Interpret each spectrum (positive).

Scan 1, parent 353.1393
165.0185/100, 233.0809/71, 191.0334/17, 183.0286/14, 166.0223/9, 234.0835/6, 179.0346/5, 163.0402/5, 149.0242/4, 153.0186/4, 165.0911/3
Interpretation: C21H21O5+; most likely C21H20O5 as [M+H]+. No structure assigned. Estimated probability 0.83. RT = 386 s.
Peak formulas, by exact mass: 233.0809 C13H13O4+ | 191.0334 C10H7O4+ | 183.0286 C8H7O5+ | 179.0346 C9H7O4+ | 165.0185 C8H5O4+

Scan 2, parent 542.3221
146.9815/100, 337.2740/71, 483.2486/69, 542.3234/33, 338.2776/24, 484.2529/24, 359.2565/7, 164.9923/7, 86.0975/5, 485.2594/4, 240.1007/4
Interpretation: C26H50NNaO7P+; most likely C26H50NO7P as [M+Na]+. No structure assigned. Estimated probability 1.00. RT = 402 s.
Peak formulas, by exact mass: 542.3234 C26H50NNaO7P+ precursor | 483.2486 C23H41NaO7P+ loss of C3H9N | 337.2740 C21H37O3+ | 164.9923 C2H7NaO5P+ | 146.9815 C2H5NaO4P+

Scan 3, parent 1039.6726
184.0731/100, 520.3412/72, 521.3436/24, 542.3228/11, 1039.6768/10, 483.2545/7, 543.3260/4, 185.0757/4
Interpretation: Best ion formula, uncertain: C52H101N2O14P2+. Much of the strong signal is not assigned to this ion. RT = 403 s

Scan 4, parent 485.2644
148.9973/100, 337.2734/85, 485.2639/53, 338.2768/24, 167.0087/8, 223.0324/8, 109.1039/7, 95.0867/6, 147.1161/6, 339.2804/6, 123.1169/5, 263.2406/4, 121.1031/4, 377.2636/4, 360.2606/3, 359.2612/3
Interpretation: [M+Na]+ of C23H43O7P; a weak lead is CCCCCC=CCC=CCCCCCCCC(=O)OCC(O)COP(=O)(O)OCC or something close to it. Estimated probability 0.52. RT = 444 s.
Peak formulas, by exact mass: 485.2639 C23H43NaO7P+ precursor | 337.2734 C21H37O3+ | 167.0087 C2H9NaO5P+ | 148.9973 C2H7NaO4P+ | 147.1161 C11H15+ | 123.1169 C9H15+
Chance of each structure for C23H43O7P [M+Na]+: 0.35 CCCCCC=CCC=CCCCCCCCC(=O)OCC(O)COP(=O)(O)OCC | 0.07 CCCCCC=CCC=CCCCCCCCC(=O)OCC(O)COP(=O)(OC)OC (in silico) | 0.58 not listed

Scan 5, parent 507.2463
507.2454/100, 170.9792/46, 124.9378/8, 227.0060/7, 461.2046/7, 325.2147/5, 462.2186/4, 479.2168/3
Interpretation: Neutral losses: C2H6O to 461.2046. Formula candidates: C27H36N2NaO6+, score 0.11. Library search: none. RT = 444 s

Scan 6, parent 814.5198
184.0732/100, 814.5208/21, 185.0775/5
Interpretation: Best ion formula, uncertain: C43H77NO11P+. Estimated probability 0.68. RT = 488 s.
Peak formulas, by exact mass: 814.5208 C43H77NO11P+ precursor | 184.0732 C5H15NO4P+

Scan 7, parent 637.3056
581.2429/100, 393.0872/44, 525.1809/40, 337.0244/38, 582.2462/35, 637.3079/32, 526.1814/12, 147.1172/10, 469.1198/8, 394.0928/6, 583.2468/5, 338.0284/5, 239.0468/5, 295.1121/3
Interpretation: Best ion formula, uncertain: C33H51O8P2+. Estimated probability 0.58. RT = 525 s.
Peak formulas, by exact mass: 637.3079 C33H51O8P2+ precursor | 581.2429 C29H43O8P2+ loss of C4H8 | 525.1809 C25H35O8P2+ | 393.0872 C15H23O8P2+ | 337.0244 C11H15O8P2+ | 239.0468 C11H12O4P+ | 147.1172 C11H15+
Chance of each structure for C33H50O8P2 [M+H]+: 0.47 CC(C)(C)c1ccc(OP2(=O)OCC3(CO2)COP(=O)(Oc2ccc(C(C)(C)C)cc2C(C)(C)C)OC3)c(C(C)(C)C)c1 | 0.53 not listed

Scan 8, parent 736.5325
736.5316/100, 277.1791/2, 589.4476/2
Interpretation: Best ion formula, uncertain: C40H75NNaO9+. This scan alone may not settle the call. Estimated probability 0.73. RT = 593 s.
Peak formulas, by exact mass: 736.5316 C40H75NNaO9+ precursor | 277.1791 C17H25O3+

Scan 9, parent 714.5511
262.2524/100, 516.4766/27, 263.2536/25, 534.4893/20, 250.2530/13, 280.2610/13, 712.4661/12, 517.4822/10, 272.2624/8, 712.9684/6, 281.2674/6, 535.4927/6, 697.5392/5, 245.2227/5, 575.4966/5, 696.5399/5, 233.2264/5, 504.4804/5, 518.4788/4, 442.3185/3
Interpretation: C40H76NO9+; most likely C40H75NO9 as [M+H]+. No structure assigned. Likely class: Sphingolipids. This scan alone may not settle the call. Estimated probability 0.90. RT = 593 s.
Peak formulas, by exact mass: 696.5399 C40H74NO8+ loss of H2O | 534.4893 C34H64NO3+ | 516.4766 C34H62NO2+ | 262.2524 C18H32N+ | 250.2530 C17H32N+ | 233.2264 C17H29+

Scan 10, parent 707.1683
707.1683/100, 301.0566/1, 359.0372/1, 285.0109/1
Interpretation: Likely siloxane background ion. This scan alone may not settle the call. Estimated probability 0.93. RT = 599 s

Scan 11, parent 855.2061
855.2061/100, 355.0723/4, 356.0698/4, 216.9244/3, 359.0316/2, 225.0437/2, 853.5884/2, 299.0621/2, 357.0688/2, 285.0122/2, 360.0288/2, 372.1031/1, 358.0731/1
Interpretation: Likely siloxane background ion. Estimated probability 0.95. RT = 655 s

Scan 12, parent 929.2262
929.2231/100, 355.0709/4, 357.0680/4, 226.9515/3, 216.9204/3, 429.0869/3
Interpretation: Likely siloxane background ion. This scan alone may not settle the call. Estimated probability 0.93. RT = 681 s

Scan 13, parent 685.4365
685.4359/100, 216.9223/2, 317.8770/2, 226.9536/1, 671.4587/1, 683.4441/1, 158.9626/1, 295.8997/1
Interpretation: Composition C42H63NaO4P+; not identified further. Another ion of the same compound would help confirm this. RT = 704 s

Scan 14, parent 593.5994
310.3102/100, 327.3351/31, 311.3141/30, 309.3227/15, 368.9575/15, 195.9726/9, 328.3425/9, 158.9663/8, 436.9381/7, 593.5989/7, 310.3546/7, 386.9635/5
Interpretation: [M+H]+ of C38H76N2O2; a weak lead is CCCCCCCCCCCCCCCCCC(=O)NCCNC(=O)CCCCCCCCCCCCCCCCC or something close to it. This scan alone may not settle the call. Estimated probability 0.62. RT = 710 s.
Peak formulas, by exact mass: 593.5989 C38H77N2O2+ precursor | 310.3102 C20H40NO+
Chance of each structure for C38H76N2O2 [M+H]+: 0.62 CCCCCCCCCCCCCCCCCC(=O)NCCNC(=O)CCCCCCCCCCCCCCCCC | 0.38 not listed

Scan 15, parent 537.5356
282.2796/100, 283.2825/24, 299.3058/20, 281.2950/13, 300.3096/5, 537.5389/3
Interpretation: [M+H]+ of C34H68N2O2; a weak lead is N-[2-(hexadecanoylamino)ethyl]hexadecanamide, CCCCCCCCCCCCCCCC(=O)NCCNC(=O)CCCCCCCCCCCCCCC or something close to it. Likely class: Fatty Acyls. Estimated probability 0.68. RT = 717 s.
Peak formulas, by exact mass: 537.5389 C34H69N2O2+ precursor | 299.3058 C18H39N2O+ | 282.2796 C18H36NO+ | 281.2950 C18H37N2+
Chance of each structure for C34H68N2O2 [M+H]+: 0.68 N-[2-(hexadecanoylamino)ethyl]hexadecanamide, CCCCCCCCCCCCCCCC(=O)NCCNC(=O)CCCCCCCCCCCCCCC | 0.32 not listed

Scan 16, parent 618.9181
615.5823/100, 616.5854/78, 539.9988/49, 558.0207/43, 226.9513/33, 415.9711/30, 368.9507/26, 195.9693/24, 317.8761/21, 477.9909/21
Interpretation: Likely inorganic or metal-containing ion. This scan alone may not settle the call. Estimated probability 0.78. RT = 734 s

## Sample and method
Source: Solanum lycopersicum
Acquired on: maXis
Extract: ethanol-water (19:1)
Setting: Home Garden
Organic: yes
Treatment: fresh
Material: tomato fruit
Method: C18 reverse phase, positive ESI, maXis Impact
Strain: cherry tomato
Title: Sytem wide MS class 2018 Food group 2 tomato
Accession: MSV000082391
